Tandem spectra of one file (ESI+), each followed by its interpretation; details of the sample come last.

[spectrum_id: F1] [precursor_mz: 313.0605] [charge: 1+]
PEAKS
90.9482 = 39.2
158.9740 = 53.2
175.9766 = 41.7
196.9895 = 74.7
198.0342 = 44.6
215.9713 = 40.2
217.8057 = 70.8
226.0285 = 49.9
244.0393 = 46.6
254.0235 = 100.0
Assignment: Reads as iron adduct ion (FeC12H19NO5+). It comes off at 170 s.

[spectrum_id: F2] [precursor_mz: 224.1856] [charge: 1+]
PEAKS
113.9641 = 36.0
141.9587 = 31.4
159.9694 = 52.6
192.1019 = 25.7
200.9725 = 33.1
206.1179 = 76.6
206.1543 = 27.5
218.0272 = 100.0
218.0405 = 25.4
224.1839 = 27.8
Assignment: Tentative composition C10H26NO4+. This spectrum alone may not be enough to confirm it. Much of the strong signal is not assigned to this ion. It comes off at 171 s.

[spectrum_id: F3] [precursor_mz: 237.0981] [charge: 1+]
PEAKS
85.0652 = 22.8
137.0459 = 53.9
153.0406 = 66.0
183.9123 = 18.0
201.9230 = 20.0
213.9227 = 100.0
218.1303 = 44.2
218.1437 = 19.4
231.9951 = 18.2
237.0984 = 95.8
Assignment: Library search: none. No confident formula. By mass alone: 137.0459 C5H5N4O+, 85.0652 C5H9O+. It comes off at 172 s.

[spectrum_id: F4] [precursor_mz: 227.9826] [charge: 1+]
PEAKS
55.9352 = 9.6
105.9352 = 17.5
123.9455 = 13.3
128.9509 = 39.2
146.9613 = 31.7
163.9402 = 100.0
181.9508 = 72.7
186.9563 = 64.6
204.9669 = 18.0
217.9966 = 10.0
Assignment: Likely inorganic or metal-containing ion. It comes off at 173 s.

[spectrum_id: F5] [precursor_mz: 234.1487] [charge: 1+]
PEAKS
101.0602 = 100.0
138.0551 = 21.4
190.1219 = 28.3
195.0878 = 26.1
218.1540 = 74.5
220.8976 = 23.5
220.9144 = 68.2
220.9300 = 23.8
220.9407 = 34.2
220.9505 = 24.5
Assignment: Main product ions: 138.0551 C7H8NO2+, 101.0602 C5H9O2+. Composition C14H20NO2+; not identified further. It comes off at 174 s.

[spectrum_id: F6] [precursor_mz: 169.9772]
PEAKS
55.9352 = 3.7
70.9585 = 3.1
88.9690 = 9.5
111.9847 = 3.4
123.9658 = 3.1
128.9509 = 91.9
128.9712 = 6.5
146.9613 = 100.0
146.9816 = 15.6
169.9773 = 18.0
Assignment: Likely inorganic or metal-containing ion. It comes off at 174 s.

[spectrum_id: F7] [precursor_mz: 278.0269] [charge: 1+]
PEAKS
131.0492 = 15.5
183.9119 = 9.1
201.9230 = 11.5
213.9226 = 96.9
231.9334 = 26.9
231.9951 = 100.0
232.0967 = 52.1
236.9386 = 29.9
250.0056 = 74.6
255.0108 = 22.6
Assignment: Likely metal adduct ion. It comes off at 176 s.

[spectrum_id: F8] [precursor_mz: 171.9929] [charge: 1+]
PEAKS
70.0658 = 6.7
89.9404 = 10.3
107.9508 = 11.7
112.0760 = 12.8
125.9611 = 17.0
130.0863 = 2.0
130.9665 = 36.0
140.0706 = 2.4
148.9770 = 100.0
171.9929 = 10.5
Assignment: Likely inorganic or metal-containing ion. It comes off at 182 s.

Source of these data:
Source given for the study: environmental samples
Preparation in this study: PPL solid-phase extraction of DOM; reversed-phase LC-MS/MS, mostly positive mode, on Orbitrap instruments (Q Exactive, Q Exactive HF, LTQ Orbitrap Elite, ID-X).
Method: laboratory 8
Material: algae extract
Extract: PPL solid-phase extraction
Project: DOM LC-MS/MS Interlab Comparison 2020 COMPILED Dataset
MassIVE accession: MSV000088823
